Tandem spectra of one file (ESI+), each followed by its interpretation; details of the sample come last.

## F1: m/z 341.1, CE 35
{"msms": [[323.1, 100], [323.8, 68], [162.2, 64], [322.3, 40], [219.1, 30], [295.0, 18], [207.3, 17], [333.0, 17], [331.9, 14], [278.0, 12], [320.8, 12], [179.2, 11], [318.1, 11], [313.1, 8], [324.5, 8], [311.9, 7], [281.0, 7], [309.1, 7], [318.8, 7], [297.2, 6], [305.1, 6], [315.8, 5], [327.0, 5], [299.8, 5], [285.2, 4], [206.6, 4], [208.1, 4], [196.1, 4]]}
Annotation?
Ion formula probably C15H21N2O7+. The call may need more than this one scan. RT = 919 s

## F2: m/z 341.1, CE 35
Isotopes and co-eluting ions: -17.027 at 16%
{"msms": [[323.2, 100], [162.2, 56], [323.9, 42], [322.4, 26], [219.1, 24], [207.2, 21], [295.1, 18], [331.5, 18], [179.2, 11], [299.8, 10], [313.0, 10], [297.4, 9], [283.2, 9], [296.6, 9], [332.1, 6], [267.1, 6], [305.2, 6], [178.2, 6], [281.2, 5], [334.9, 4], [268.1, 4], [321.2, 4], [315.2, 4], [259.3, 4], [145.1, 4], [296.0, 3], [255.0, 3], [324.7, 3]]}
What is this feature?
Ion formula probably C15H21N2O7+. The call may need more than this one scan. RT = 917 s

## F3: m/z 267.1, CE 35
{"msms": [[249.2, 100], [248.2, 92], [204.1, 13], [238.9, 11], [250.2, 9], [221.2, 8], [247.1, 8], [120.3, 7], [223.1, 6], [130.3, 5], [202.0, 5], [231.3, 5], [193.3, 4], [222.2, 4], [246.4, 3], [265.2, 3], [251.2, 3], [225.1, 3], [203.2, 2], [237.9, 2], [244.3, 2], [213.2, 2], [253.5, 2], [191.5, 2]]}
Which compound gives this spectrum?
Ion formula probably C12H15N2O5+. The call may need more than this one scan. RT = 830 s

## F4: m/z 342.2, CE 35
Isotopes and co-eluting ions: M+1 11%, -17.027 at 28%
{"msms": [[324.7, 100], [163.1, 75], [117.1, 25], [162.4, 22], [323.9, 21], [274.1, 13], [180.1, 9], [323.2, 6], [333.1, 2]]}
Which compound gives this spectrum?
Ion formula probably C13H28NO9+. The call may need more than this one scan. RT = 945 s

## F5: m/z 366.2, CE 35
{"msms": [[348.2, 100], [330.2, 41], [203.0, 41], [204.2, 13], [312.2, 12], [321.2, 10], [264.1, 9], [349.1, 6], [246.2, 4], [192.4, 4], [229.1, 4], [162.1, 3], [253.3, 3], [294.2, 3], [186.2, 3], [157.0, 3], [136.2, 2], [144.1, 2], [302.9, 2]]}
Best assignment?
Ion formula probably C16H32NO8+. The call may need more than this one scan. The spectrum may be mixed. RT = 1032 s

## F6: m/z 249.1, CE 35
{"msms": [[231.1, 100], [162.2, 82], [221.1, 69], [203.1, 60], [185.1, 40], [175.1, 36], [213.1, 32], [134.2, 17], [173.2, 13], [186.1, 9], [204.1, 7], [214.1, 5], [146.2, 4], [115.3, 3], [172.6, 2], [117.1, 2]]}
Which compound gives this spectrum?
Ion formula probably C12H13N2O4+. The call may need more than this one scan. RT = 1031 s

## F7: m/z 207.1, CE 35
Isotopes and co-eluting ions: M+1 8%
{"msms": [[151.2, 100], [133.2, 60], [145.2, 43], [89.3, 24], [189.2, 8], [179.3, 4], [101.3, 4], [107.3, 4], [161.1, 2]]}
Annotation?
Ion formula probably C11H15N2O2+. The call may need more than this one scan. RT = 859 s

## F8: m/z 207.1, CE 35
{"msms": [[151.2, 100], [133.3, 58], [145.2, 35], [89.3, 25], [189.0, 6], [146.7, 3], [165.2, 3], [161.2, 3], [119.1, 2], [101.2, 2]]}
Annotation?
Ion formula probably C11H15N2O2+. The call may need more than this one scan. RT = 861 s

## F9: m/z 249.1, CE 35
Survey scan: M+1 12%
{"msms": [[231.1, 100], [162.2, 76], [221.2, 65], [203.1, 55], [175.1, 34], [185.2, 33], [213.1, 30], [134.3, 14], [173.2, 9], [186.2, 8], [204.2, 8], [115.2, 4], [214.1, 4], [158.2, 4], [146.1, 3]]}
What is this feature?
Ion formula probably C12H13N2O4+. The call may need more than this one scan. RT = 1035 s

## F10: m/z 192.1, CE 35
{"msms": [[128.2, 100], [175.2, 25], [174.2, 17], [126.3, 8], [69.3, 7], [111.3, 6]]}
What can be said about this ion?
Ion formula probably C9H22NOS+. The call may need more than this one scan. RT = 894 s

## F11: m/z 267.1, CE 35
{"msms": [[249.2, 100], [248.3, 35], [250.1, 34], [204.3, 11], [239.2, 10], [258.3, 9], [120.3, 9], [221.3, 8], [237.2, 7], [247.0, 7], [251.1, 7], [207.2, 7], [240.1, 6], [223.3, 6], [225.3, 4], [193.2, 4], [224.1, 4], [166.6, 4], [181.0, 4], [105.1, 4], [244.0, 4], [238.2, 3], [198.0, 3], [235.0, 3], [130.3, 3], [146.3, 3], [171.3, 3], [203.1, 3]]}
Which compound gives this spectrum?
Ion formula probably C12H15N2O5+. The call may need more than this one scan. RT = 817 s

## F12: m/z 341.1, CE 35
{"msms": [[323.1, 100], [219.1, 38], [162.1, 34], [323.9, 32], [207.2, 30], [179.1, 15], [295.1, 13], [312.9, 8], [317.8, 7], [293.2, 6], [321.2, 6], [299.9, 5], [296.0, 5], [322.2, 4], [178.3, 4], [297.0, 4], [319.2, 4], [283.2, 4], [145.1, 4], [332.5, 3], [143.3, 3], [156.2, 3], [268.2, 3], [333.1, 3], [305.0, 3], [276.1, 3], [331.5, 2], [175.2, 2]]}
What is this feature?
Ion formula probably C15H21N2O7+. The call may need more than this one scan. RT = 922 s

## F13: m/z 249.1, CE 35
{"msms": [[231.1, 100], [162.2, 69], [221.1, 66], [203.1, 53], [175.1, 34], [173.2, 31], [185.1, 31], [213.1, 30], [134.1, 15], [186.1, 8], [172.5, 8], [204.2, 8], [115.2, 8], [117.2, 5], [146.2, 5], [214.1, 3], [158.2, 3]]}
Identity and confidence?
Ion formula probably C12H13N2O4+. The call may need more than this one scan. RT = 1039 s

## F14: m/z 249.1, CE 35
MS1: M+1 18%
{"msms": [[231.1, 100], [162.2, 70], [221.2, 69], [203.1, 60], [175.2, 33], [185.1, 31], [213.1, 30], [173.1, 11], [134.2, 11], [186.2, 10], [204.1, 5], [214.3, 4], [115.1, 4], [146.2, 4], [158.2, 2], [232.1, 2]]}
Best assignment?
Ion formula probably C12H13N2O4+. The call may need more than this one scan. RT = 1037 s

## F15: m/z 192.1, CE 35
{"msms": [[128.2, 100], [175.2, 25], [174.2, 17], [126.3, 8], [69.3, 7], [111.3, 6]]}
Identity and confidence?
Ion formula probably C9H22NOS+. The call may need more than this one scan. RT = 892 s

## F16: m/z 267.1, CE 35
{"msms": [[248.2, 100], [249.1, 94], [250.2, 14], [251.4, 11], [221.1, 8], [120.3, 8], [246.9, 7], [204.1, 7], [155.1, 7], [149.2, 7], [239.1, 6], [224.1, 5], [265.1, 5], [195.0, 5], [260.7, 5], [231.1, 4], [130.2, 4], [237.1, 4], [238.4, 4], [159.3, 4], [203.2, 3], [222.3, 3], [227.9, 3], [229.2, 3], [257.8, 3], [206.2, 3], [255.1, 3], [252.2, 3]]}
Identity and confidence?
Ion formula probably C12H15N2O5+. The call may need more than this one scan. RT = 828 s

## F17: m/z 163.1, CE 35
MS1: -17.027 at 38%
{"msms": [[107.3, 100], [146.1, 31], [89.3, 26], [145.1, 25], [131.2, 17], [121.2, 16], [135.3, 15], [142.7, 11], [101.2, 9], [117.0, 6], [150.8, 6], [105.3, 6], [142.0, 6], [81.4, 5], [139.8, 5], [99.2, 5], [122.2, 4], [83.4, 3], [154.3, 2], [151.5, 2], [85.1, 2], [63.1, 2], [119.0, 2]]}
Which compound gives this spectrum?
Ion formula probably C6H15N2OS+. The call may need more than this one scan. RT = 876 s

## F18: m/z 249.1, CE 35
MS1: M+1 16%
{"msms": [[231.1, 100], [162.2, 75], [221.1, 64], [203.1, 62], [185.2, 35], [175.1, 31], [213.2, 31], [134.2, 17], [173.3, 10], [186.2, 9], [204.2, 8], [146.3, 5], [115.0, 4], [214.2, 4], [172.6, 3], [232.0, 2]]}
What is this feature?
Ion formula probably C12H13N2O4+. The call may need more than this one scan. RT = 1031 s

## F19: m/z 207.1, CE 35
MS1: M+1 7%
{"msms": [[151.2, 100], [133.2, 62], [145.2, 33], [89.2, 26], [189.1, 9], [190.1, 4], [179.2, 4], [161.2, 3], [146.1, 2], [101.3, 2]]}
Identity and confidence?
Ion formula probably C11H15N2O2+. The call may need more than this one scan. RT = 856 s

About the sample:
Species named by the depositors: Arabidopsis thaliana
Mass spectrometer: LTQ-FT (Thermo Fisher Scientific)
Sample metadata: isolate: KDRI2022_SE20_AT0001; tissue: leaf; genotype: wild-type; organism: Arabidopsis thaliana
Title: Arabidopsis thaliana leaf metabolite analysis for a software test
